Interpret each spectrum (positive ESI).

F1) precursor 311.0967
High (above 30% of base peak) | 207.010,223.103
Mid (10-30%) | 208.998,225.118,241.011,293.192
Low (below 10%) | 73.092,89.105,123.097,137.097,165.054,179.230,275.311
Reads as siloxane background ion. This scan alone may not settle the call. (p = 0.93). Retention 14.3 min.

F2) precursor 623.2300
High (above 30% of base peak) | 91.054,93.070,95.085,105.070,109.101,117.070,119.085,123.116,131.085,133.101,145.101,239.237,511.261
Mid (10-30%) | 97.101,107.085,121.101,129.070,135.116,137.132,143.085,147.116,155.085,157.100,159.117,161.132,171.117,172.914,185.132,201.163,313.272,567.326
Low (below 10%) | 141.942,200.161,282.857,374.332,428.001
Tentative formulas, best first: C34H41O7P2+ (score 0.54, explains 100%); C30H39O14+ (score 0.24, explains 95%); C28H40NaO14+ (score 0.09, explains 95%). The first would be C34H40O7P2 as [M+H]+. Assuming C34H41O7P2+: main product ions: 239.237 C16H31O+, 201.163 C15H21+, 185.132 C14H17+, 171.117 C13H15+, 161.132 C12H17+, 159.117 C12H15+, 155.085 C12H11+, 147.116 C11H15+, 145.101 C11H13+, 143.085 C11H11+, 137.132 C10H17+, 135.116 C10H15+, 133.101 C10H13+, 131.085 C10H11+, 129.070 C10H9+, 123.116 C9H15+, 121.101 C9H13+, 119.085 C9H11+, 117.070 C9H9+, 109.101 C8H13+, 107.085 C8H11+, 105.070 C8H9+, 97.101 C7H13+, 95.085 C7H11+, 93.070 C7H9+, 91.054 C7H7+. Retention 14.4 min.

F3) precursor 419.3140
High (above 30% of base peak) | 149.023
C26H43O4+; most likely C26H42O4 as [M+H]+. No structure assigned. Class: Benzene and substituted derivatives. (p = 0.80). Retention 14.5 min.
Peaks:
- 149.023 C8H5O3+
Candidates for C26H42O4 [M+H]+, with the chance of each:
- Diisononyl phthalate, CC(C)CCCCCCOC(=O)c1ccccc1C(=O)OCCCCCCC(C)C: 0.09
- Octyl decyl phthalate, CCCCCCCCCCOC(=O)c1ccccc1C(=O)OCCCCCCCC: 0.07
- 1-O-dodecyl 2-O-(4-methylpentyl) benzene-1,2-dicarboxylate, CCCCCCCCCCCCOC(=O)c1ccccc1C(=O)OCCCC(C)C: 0.05
- Dinonyl phthalate, CCCCCCCCCOC(=O)c1ccccc1C(=O)OCCCCCCCCC: 0.04
- Di(2-nonyl) phthalate, CCCCCCCC(C)OC(=O)c1ccccc1C(=O)OC(C)CCCCCCC: 0.04
- something else: 0.71

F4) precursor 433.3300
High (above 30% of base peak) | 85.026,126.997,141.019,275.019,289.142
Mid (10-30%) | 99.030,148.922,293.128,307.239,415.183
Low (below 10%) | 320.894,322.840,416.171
Ion formula probably C27H45O4+. This scan alone may not settle the call. Some main peaks are unassigned, so the spectrum may be mixed. Retention 14.6 min.

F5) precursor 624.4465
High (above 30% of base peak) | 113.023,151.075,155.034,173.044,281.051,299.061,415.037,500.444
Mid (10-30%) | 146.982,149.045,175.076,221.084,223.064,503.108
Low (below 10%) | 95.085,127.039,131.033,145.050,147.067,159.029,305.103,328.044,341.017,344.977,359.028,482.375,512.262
By mass alone: 159.029 C6H7O5+, 155.034 C7H7O4+, 151.075 C9H11O2+, 127.039 C6H7O3+, 113.023 C5H5O3+. Retention 14.7 min.

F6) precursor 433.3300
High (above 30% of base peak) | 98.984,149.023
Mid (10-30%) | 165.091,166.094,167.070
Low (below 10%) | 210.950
Ion formula probably C27H45O4+. (p = 0.58). Retention 14.8 min.
Peaks:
- 167.070 C9H11O3+
- 165.091 C10H13O2+
- 149.023 C8H5O3+
Candidates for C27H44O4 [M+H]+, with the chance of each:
- 2-O-decyl 1-O-nonyl benzene-1,2-dicarboxylate, CCCCCCCCCCOC(=O)c1ccccc1C(=O)OCCCCCCCCC: 0.16
- something else: 0.84

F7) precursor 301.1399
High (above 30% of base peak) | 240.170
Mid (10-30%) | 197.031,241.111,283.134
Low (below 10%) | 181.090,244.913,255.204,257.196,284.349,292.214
Ion formula probably C16H22NaO4+. This scan alone may not settle the call. Retention 14.9 min.

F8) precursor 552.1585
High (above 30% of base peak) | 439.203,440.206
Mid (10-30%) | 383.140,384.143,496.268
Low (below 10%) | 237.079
Reads as siloxane background ion. This scan alone may not settle the call. (p = 0.93). Retention 15.0 min.

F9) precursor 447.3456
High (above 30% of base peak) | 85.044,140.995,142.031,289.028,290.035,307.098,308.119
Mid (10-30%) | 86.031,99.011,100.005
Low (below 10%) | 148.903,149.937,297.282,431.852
Ion formula probably C28H47O4+. This scan alone may not settle the call. Some main peaks are unassigned, so the spectrum may be mixed. Retention 15.1 min.

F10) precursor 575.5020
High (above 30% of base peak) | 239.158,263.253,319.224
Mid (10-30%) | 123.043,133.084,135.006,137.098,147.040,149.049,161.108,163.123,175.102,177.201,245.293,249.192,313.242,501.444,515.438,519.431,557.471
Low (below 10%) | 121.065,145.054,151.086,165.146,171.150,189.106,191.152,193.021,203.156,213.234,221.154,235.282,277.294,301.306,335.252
The ion is C37H67O4+. This scan alone may not settle the call. Retention 15.1 min.

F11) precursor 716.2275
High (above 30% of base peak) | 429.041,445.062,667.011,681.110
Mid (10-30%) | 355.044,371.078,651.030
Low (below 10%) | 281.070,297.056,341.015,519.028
Reads as siloxane background ion. This scan alone may not settle the call. (p = 0.93). Retention 15.1 min.

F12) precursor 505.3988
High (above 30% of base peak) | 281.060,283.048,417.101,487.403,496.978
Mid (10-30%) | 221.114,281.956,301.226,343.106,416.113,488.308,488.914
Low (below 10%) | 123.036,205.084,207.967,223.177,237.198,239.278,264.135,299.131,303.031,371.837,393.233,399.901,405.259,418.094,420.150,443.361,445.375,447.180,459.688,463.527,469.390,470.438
Ion formula probably C30H53N2O4+. This scan alone may not settle the call. Some main peaks are unassigned, so the spectrum may be mixed. Retention 15.1 min.

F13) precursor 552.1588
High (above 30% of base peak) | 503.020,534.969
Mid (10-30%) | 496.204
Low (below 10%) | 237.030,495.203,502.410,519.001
Reads as siloxane background ion. This scan alone may not settle the call. (p = 0.93). Retention 15.2 min.

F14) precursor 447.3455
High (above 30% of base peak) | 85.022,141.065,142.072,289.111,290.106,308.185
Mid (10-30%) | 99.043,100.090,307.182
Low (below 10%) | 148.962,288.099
Ion formula probably C28H47O4+. This scan alone may not settle the call. Some main peaks are unassigned, so the spectrum may be mixed. Retention 15.2 min.

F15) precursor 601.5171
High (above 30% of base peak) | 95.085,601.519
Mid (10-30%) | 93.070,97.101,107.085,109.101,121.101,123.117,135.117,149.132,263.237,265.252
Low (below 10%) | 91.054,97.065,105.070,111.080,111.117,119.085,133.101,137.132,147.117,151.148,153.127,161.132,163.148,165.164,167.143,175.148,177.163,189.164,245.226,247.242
C39H69O4+; most likely C39H70O5 as [M+H-H2O]+. No structure assigned. (p = 0.84). Retention 15.3 min.
Peaks:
- 601.519 C39H69O4+ precursor
- 265.252 C18H33O+
- 263.237 C18H31O+
- 247.242 C18H31+
- 245.226 C18H29+
- 189.164 C14H21+
- 177.163 C13H21+
- 175.148 C13H19+
- 167.143 C11H19O+
- 165.164 C12H21+
- 163.148 C12H19+
- 161.132 C12H17+
- 153.127 C10H17O+
- 151.148 C11H19+
- 149.132 C11H17+
- 147.117 C11H15+
- 137.132 C10H17+
- 135.117 C10H15+
- 133.101 C10H13+
- 123.117 C9H15+
- 121.101 C9H13+
- 119.085 C9H11+
- 111.117 C8H15+
- 111.080 C7H11O+
- 109.101 C8H13+
- 107.085 C8H11+
- 105.070 C8H9+
- 97.101 C7H13+
- 97.065 C6H9O+
- 95.085 C7H11+
- 93.070 C7H9+
- 91.054 C7H7+

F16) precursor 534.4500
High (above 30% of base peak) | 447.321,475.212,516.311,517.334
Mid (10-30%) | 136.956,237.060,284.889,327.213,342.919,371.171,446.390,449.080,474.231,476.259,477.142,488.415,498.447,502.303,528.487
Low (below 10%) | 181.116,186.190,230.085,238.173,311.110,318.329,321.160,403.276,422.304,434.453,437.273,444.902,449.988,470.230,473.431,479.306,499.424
Ion formula probably C33H60NO4+. This scan alone may not settle the call. Some main peaks are unassigned, so the spectrum may be mixed. Retention 15.4 min.

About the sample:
Species: Homo sapiens
MS platform: LTQ Velos ETD
Run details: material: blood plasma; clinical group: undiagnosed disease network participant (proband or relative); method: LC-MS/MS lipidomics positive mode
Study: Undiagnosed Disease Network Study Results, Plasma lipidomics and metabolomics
